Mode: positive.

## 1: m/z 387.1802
105.070:74[C8H9+] 119.050:2 121.065:7[C8H9O+] 138.939:4 147.065:2 160.900:13 267.122:4[C14H19O5+] 281.100:3 305.052:5 305.089:2 319.096:4 325.036:3 327.034:4 369.175:3 387.182:100[C22H27O6+ (precursor)]
Annotation: [M+H]+ of C22H26O6; best candidate, uncertain: Cc1ccc(C2OC3COC(c4ccc(C)cc4)OC3C(C(O)CO)O2)cc1. This scan alone may not settle the call. Estimated probability 0.56. Retention time: 0.5 min.
Ranked candidates for C22H26O6 [M+H]+: Cc1ccc(C2OC3COC(c4ccc(C)cc4)OC3C(C(O)CO)O2)cc1, p=0.56; Cc1ccc(COC2OC3COC(c4ccc(C)cc4)OC3C(O)C2O)cc1, p=0.04; something else, p=0.40

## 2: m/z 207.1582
55.054:3 57.041:2 59.052:14 73.065:98[C4H9O+] 77.042:4 105.077:5 105.087:3 119.079:5 130.066:46 131.107:36[C7H15O2+] 133.095:4 147.080:4 151.073:5 151.107:4 175.138:4 189.102:5 189.131:5 190.084:9 207.158:100[C10H23O4+ (precursor)]
Annotation: Likely formula C10H22O4 ([M+H]+, ion C10H23O4+). Class: Organooxygen compounds. This scan alone may not settle the call. Estimated probability 0.91. Retention time: 0.5 min.
Ranked candidates for C10H22O4 [M+H]+: COCC(C)OCC(C)OCC(C)O, p=0.39; 2-[2-(2-methoxypropoxy)propoxy]propan-1-ol, COC(C)COC(C)COC(C)CO, p=0.04; something else, p=0.57

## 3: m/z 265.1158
55.056:2[C4H7+] 59.062:2[C2H7N2+] 67.059:3 71.051:2[C4H7O+] 79.054:3[C6H7+] 91.054:5[C7H7+] 95.045:3 105.067:3 107.085:17[C8H11+] 113.057:4[C4H10NaO2+] 120.067:2[C4H10NO3+] 131.073:10 133.066:15[C9H9O+] 133.101:2[C10H13+] 135.080:37[C9H11O+] 144.927:3 145.007:3 145.102:2[C11H13+] 149.024:21[C8H5O3+] 151.077:6 163.015:3 166.954:4 183.077:3 191.102:4[C7H15N2O4+] 204.139:4 205.063:2 205.132:6 205.157:2 222.110:3[C10H17NNaO3+] 223.103:2 224.037:2 229.152:4 247.130:6 247.165:3 248.090:22[C11H15NNaO4+] 265.116:100[C11H18N2NaO4+ (precursor)]
Annotation: Ion formula probably C11H18N2NaO4+. This ion alone may not settle the call. Estimated probability 0.65. Retention time: 0.5 min.

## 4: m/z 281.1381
61.032:2 66.043:2 69.035:10[C4H5O+] 83.051:3 85.031:4 91.055:3 105.071:4[C8H9+] 107.084:20[C8H11+] 111.043:3[C6H7O2+] 119.084:7[C9H11+] 121.029:4[C7H5O2+] 122.033:2 123.037:4 129.052:5 133.064:9[C9H9O+] 135.080:84[C9H11O+] 147.064:10[C6H11O4+] 149.023:29[C8H5O3+] 150.027:46 151.028:53 205.088:3 206.088:5 207.090:12 221.154:3 263.126:2 263.160:2 281.140:100[C15H21O5+ (precursor)]
Annotation: Likely formula C15H20O5 ([M+H]+, ion C15H21O5+). Estimated probability 0.74. Retention time: 0.5 min.

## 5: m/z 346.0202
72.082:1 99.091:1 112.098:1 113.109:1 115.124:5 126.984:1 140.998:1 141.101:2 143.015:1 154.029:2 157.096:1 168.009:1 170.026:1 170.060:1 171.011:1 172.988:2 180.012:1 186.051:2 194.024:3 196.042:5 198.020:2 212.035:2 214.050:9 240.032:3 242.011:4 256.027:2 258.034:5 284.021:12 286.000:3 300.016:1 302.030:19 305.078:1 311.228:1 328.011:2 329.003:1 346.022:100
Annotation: Reads as metal adduct ion. Estimated probability 0.65. Retention time: 0.5 min.

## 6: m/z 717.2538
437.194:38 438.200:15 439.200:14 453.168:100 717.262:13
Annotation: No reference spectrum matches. Formula candidates: C39H41O13+, score 0.08. Retention time: 0.6 min.

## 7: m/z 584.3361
104.107:3 170.092:3 170.127:16 184.073:29[C5H15NO4P+] 415.207:2 437.191:3 453.170:16 548.313:6[C30H47NO6P+] 566.323:100[C30H49NO7P+] 584.334:94[C30H51NO8P+ (precursor)]
Annotation: Tentatively the lipid LPC 22:6;O (C30H50NO8P, [M+H]+). Estimated probability 0.78. Retention time: 0.6 min.

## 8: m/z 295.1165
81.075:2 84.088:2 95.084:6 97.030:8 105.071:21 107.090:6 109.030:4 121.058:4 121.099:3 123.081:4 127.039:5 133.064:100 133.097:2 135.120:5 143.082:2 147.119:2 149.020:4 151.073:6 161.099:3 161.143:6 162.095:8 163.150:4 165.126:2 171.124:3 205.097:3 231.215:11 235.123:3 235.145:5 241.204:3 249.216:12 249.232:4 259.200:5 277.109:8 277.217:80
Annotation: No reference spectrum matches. Formula: undetermined. Neutral losses: C6H10O5 to 133.064. By mass alone: 105.071 C8H9+, 97.030 C5H5O2+. Retention time: 0.6 min.

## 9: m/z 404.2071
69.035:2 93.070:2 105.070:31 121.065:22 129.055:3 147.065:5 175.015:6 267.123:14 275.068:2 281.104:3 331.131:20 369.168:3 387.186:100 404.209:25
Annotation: Ion formula probably C22H30NO6+. Retention time: 0.6 min.

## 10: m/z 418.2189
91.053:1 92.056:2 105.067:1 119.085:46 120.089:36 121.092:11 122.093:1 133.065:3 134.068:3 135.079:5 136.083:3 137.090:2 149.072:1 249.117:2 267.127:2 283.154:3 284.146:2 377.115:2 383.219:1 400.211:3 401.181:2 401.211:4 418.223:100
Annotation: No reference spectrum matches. Formula candidates: C18H32N3O8+, score 0.30. Retention time: 0.6 min.

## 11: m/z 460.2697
107.086:1 119.086:37[C9H11+] 129.055:1 135.080:10[C9H11O+] 281.139:7[C15H21O5+] 295.120:2 397.197:1 415.214:50[C24H31O6+] 443.209:14 460.272:100[C26H38NO6+ (precursor)]
Annotation: Ion formula probably C26H38NO6+. Estimated probability 0.59. Retention time: 0.6 min.

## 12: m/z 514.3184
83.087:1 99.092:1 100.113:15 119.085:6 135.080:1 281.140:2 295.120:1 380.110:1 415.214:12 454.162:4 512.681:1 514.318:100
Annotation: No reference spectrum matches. Formula candidates: C30H44NO6+, score 0.42. By mass alone: 100.113 C6H14N+, 99.092 C5H11N2+, 83.087 C6H11+. Retention time: 0.7 min.

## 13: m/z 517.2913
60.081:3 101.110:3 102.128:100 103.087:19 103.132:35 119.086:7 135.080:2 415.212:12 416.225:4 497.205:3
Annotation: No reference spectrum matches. Formula: undetermined. By mass alone: 119.086 C9H11+, 103.087 C4H11N2O+, 102.128 C6H16N+. Retention time: 0.7 min.

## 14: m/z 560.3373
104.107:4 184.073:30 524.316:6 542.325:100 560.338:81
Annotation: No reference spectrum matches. Formula candidates: C28H51NO8P+, score 0.58; C35H46NO5+, score 0.30. If right, neutral C28H50NO8P, [M+H]+. Assuming C28H51NO8P+: fragment formulas: 542.325 C28H49NO7P+, 524.316 C28H47NO6P+, 184.073 C5H15NO4P+, 104.107 C5H14NO+. Neutral losses: H2O to 542.325. Retention time: 0.7 min.

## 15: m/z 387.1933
83.049:3 133.063:2 175.015:26 227.048:2 231.079:5 257.058:2 258.061:2 275.069:8[C13H11N2O5+] 313.120:9[C17H17N2O4+] 314.122:37 331.131:84[C17H19N2O5+] 369.192:2 370.187:51 387.195:100[C21H27N2O5+ (precursor)]
Annotation: Tentatively C#CCCCCC(=O)NC(=O)CC(NC(=O)CCc1ccc(C)cc1)C(=O)O or a related isomer (C21H26N2O5, [M+H]+). This scan alone may not settle the call. Estimated probability 0.52. Retention time: 0.8 min.
Ranked candidates for C21H26N2O5 [M+H]+: C#CCCCCC(=O)NC(=O)CC(NC(=O)CCc1ccc(C)cc1)C(=O)O, p=0.34; something else, p=0.66

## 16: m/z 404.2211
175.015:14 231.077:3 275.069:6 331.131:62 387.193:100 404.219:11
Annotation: Reads as metal adduct ion. Estimated probability 0.57. Retention time: 0.8 min.

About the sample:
Organism: Mus musculus
Study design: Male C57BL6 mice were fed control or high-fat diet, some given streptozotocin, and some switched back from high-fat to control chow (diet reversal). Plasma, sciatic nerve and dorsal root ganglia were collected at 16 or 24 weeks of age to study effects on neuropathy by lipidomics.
This injection: material: plasma; strain: C57BL/6; time: 24 weeks of age; treatment: high-fat diet
Study: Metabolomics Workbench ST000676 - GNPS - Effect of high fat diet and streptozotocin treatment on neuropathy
